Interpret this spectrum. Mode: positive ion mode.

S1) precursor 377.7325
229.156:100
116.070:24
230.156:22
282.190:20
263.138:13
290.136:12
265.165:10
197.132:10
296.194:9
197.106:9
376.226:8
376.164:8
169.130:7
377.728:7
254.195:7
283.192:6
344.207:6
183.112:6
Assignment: Small ions: 116.070 C5H10NO2+. Retention 3.4 min.

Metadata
Sample origin: Staphylococcus epidermidis
MS platform: maXis
Study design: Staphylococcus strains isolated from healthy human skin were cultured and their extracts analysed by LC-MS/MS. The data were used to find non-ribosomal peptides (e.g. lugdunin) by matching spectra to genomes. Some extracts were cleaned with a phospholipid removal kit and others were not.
Preparation in this study: Cultures in Tryptic Soy Broth, freeze-thawed to lyse cells, supernatant cleaned with Phree phospholipid removal plate using methanol, dried, resuspended in methanol with internal standard; LC-MS/MS on maXis qTOF.
Material: bacterial culture supernatant extract
Extract: methanol
Medium: Tryptic Soy Broth
Setting: healthy human skin isolate
Data set: Staphylococcus healthy skin isolates
